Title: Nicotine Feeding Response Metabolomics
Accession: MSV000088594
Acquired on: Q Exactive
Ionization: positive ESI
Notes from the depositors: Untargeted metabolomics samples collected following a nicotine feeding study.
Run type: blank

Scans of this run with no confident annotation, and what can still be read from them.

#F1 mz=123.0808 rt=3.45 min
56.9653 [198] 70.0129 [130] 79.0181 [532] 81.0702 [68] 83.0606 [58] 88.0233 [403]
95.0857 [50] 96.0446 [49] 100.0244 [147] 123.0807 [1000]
Ion C8H11O+, likely [M+H]+ of C8H10O; structure open.

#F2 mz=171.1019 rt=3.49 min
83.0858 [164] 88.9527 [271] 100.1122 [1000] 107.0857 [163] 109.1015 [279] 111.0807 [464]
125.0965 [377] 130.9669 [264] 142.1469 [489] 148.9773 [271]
Ion C9H15O3+, likely [M+H]+ of C9H14O3; structure open. Some main peaks are unassigned, so the spectrum may be mixed.

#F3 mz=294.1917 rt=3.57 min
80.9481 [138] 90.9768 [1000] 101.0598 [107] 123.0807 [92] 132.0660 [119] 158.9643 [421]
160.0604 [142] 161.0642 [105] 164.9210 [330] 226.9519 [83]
Reads as inorganic or metal-containing ion. (p = 0.80)

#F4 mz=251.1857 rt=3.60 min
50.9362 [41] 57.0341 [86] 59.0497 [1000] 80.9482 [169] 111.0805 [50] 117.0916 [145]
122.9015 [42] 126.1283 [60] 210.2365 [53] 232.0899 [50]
Ion C12H27O5+, likely [M+H]+ of C12H26O5; structure open. Likely class: Organooxygen compounds. This scan alone may not settle the call. (p = 0.92).
Fragment ions: 57.0341 C3H5O+; 59.0497 C3H7O+; 111.0805 C7H11O+; 117.0916 C6H13O2+
Chance of each structure for C12H26O5 [M+H]+: Tetrapropylene glycol, CC(O)COC(C)COC(C)COC(C)CO 0.47; CC(O)COC(C)COCC(C)OCC(C)O 0.05; 1-[2-[2-(2-hydroxypropoxy)propoxy]propoxy]propan-2-ol, CC(O)COCC(C)OCC(C)OCC(C)O 0.05; CC(O)COCC(C)OC(C)COCC(C)O 0.04; not listed 0.39

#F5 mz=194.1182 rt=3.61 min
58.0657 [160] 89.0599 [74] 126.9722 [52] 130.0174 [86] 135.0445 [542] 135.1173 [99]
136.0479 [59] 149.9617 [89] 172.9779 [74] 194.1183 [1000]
Best ion formula, uncertain: C11H16NO2+. (p = 0.66).
Fragment ions: 58.0657 C3H8N+; 135.0445 C8H7O2+ loss of C3H9N; 135.1173 C10H15+ loss of CHNO2; 194.1183 C11H16NO2+ precursor
Chance of each structure for C11H16NO2 [M]+: (3-carboxyphenyl)methyl-trimethylazanium, C[N+](C)(C)Cc1cccc(C(=O)O)c1 0.47; (4-carboxyphenyl)methyl-trimethylazanium, C[N+](C)(C)Cc1ccc(C(=O)O)cc1 0.05; not listed 0.48

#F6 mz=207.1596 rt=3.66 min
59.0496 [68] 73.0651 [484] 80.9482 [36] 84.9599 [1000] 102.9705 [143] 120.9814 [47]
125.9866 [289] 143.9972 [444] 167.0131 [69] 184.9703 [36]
Ion C10H23O4+, likely [M+H]+ of C10H22O4; structure open. Some main peaks are unassigned, so the spectrum may be mixed.

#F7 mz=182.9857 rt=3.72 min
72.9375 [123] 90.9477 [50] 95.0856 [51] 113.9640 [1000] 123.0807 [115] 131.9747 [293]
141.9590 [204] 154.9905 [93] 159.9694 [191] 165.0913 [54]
Reads as inorganic or metal-containing ion. (p = 0.80)

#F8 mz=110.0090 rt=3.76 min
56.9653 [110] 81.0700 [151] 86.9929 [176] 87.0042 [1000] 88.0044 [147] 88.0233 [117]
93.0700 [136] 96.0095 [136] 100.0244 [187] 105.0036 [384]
Reads as magnesium adduct ion (MgC3H4NO2+). (p = 0.94)

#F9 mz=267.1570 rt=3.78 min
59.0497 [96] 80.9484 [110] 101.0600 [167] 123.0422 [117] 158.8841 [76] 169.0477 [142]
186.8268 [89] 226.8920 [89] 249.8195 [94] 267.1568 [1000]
Best ion formula, uncertain: C13H24NaO4+. (p = 0.73).
Fragment ions: 59.0497 C3H7O+; 101.0600 C5H9O2+; 123.0422 C5H8NaO2+; 169.0477 C6H10NaO4+ loss of C7H14; 267.1568 C13H24NaO4+ precursor
Chance of each structure for C13H24O4 [M+Na]+: Diethyl azelate, CCOC(=O)CCCCCCCC(=O)OCC 0.16; 6-heptoxy-6-oxohexanoic acid, CCCCCCCOC(=O)CCCCC(=O)O 0.08; CCCCCCCC(=O)OCCCOC(C)=O (in silico) 0.04; not listed 0.72

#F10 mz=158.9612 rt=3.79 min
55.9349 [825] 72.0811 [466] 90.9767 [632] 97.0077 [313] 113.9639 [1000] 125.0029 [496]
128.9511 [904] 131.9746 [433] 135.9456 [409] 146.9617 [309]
Reads as inorganic or metal-containing ion. (p = 0.80)

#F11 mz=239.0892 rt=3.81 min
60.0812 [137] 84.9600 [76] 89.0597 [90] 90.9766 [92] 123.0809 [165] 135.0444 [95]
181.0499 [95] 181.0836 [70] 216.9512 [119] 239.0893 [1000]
Best ion formula, uncertain: C10H16NaO5+. Another ion of the same compound would help confirm this.

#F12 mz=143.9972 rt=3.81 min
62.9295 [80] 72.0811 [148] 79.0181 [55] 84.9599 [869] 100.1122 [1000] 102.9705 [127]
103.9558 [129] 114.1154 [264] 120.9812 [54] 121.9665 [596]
Small ions: 79.0181 C5H3O+. No formula scored well. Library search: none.

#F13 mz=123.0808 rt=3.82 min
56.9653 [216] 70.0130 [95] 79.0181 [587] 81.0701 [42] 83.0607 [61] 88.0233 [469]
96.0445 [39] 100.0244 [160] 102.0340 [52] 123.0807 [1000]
Ion C8H11O+, likely [M+H]+ of C8H10O; structure open.

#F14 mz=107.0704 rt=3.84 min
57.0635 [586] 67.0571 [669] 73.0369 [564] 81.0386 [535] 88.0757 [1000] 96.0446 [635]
Ion C4H11O3+, likely [M+H]+ of C4H10O3; structure open. Some main peaks are unassigned, so the spectrum may be mixed.

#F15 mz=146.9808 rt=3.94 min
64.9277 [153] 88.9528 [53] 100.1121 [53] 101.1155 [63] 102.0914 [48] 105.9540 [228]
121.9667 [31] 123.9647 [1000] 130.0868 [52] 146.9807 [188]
Reads as inorganic or metal-containing ion. (p = 0.80)

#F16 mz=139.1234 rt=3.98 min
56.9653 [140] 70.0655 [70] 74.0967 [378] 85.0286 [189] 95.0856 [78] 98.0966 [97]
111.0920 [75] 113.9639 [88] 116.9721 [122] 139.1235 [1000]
Best ion formula, uncertain: C8H15N2+. The call may need more than this one scan. (p = 0.73).
Fragment ions: 70.0655 C4H8N+ loss of C4H7N; 74.0967 C4H12N+ loss of C4H3N; 95.0856 C7H11+ loss of CH4N2; 98.0966 C6H12N+ loss of C2H3N; 111.0920 C6H11N2+ loss of C2H4; 139.1235 C8H15N2+ precursor

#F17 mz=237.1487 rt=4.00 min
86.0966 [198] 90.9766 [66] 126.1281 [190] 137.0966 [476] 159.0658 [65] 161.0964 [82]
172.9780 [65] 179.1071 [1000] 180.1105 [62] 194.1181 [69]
Small ions: 137.0966 C9H13O+, 126.1281 C8H16N+, 86.0966 C5H12N+. Often a marker: 86.0966 (leucine or isoleucine immonium); isomers are possible. No formula scored well. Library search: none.

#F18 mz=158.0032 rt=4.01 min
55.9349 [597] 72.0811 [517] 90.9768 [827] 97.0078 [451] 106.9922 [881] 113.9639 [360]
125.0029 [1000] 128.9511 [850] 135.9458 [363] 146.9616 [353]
No formula scored well. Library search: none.

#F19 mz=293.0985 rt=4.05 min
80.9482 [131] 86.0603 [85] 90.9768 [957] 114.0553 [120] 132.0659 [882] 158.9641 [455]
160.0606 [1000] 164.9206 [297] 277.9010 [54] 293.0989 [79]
[M+H]+ of C10H16N2O8, probably EDTA, O=C(O)CN(CCN(CC(=O)O)CC(=O)O)CC(=O)O. Likely class: Carboxylic acids and derivatives. This scan alone may not settle the call. (p = 0.86).
Fragment ions: 86.0603 C4H8NO+; 114.0553 C5H8NO2+; 132.0659 C5H10NO3+; 160.0606 C6H10NO4+; 293.0989 C10H17N2O8+ precursor
Chance of each structure for C10H16N2O8 [M+H]+: EDTA, O=C(O)CN(CCN(CC(=O)O)CC(=O)O)CC(=O)O 0.86; not listed 0.14

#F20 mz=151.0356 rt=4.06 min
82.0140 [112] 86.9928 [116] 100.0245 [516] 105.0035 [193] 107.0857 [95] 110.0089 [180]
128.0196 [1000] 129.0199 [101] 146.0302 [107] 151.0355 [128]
Reads as magnesium adduct ion (MgC5H7N2O2+). (p = 0.79)

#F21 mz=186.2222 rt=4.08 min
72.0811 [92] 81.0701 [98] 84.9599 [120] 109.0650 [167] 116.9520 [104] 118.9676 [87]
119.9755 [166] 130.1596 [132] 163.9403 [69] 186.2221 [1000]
Best ion formula, uncertain: C12H28N+. This scan alone may not settle the call.

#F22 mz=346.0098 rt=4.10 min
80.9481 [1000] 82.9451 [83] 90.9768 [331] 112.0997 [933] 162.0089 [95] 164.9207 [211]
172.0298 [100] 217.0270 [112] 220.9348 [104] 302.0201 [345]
Losses from the precursor: CO2 to 302.0201. No formula scored well. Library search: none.

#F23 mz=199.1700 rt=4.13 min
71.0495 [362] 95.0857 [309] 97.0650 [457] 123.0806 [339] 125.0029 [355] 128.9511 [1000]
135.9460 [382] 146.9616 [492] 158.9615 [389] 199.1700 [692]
Ion C12H23O2+, likely [M+H]+ of C12H22O2; structure open. Some main peaks are unassigned, so the spectrum may be mixed.

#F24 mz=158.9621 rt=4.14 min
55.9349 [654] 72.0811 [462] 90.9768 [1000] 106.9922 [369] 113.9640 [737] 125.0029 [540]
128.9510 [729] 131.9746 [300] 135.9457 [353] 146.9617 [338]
Reads as inorganic or metal-containing ion. (p = 0.80)

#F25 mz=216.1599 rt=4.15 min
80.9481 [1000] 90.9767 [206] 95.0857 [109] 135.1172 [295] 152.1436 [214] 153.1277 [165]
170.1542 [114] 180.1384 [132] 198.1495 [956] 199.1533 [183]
Ion formula C11H22NO3+; adduct and structure open. (p = 1.00).
Fragment ions: 95.0857 C7H11+; 135.1172 C10H15+ loss of CH7NO3; 152.1436 C10H18N+ loss of CH2O2 + H2O; 153.1277 C10H17O+ loss of CH5NO2; 170.1542 C10H20NO+ loss of CH2O2; 180.1384 C11H18NO+ loss of 2 H2O; 198.1495 C11H20NO2+ loss of H2O

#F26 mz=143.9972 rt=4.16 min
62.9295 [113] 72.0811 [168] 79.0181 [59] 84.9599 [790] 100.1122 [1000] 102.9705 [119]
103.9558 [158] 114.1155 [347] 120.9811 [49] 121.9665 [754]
Small ions: 79.0181 C5H3O+. No formula scored well. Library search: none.

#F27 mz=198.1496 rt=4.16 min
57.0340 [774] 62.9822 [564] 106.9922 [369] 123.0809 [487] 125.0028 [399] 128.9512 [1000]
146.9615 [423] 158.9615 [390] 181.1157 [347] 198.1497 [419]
Best ion formula, uncertain: C11H20NO2+. This scan alone may not settle the call.

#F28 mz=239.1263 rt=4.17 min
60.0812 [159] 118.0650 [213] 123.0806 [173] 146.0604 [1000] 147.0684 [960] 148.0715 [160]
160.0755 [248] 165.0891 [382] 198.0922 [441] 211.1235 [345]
Small ions: 123.0806 C8H11O+, 118.0650 C8H8N+, 60.0812 C3H10N+. No formula scored well. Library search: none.

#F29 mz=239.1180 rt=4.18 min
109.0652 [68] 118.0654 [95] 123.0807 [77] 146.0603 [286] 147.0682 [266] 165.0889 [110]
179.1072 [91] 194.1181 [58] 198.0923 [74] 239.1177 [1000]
Best ion formula, uncertain: C15H15N2O+. This scan alone may not settle the call. (p = 0.81).
Fragment ions: 109.0652 C7H9O+; 118.0654 C8H8N+; 123.0807 C8H11O+; 146.0603 C9H8NO+ loss of C6H7N; 147.0682 C9H9NO+•; 198.0923 C13H12NO+ loss of C2H3N; 239.1177 C15H15N2O+ precursor

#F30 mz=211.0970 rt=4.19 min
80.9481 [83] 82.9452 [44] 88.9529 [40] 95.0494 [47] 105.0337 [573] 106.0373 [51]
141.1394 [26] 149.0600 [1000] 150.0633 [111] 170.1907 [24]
[M+H]+ of C11H14O4, probably 2-(2-Hydroxyethoxy)ethyl benzoate, O=C(OCCOCCO)c1ccccc1. Likely class: Benzene and substituted derivatives. (p = 0.74).
Fragment ions: 95.0494 C6H7O+; 105.0337 C7H5O+ benzoyl; 149.0600 C9H9O2+ loss of C2H6O2
Chance of each structure for C11H14O4 [M+H]+: 2-(2-Hydroxyethoxy)ethyl benzoate, O=C(OCCOCCO)c1ccccc1 0.74; not listed 0.26

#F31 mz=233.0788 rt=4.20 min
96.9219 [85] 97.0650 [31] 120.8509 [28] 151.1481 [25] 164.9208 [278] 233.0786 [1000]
Reads as inorganic or metal-containing ion. This scan alone may not settle the call. (p = 0.78)

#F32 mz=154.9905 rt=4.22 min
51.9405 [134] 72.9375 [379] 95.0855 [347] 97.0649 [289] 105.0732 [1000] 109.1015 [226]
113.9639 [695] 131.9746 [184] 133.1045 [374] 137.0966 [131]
Reads as iron adduct ion (FeC4H7N2O+). (p = 0.95)

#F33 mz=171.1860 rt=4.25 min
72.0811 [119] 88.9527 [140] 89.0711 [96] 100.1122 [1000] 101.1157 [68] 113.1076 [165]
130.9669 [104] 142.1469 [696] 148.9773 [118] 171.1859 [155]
Ion C10H23N2+, likely [M+H]+ of C10H22N2; structure open. (p = 0.88).
Fragment ions: 72.0811 C4H10N+ loss of C6H13N; 100.1122 C6H14N+ loss of C4H9N; 113.1076 C6H13N2+ loss of C4H10; 171.1859 C10H23N2+ precursor
Chance of each structure for C10H22N2 [M+H]+: N,N,N',N'-tetraethylethene-1,2-diamine, CCN(C=CN(CC)CC)CC 0.15; not listed 0.85

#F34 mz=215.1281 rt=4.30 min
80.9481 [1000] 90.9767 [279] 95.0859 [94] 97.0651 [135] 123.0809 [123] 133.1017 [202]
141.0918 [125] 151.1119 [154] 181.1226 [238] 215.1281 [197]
Best ion formula, uncertain: C11H19O4+. Some main peaks are unassigned, so the spectrum may be mixed.
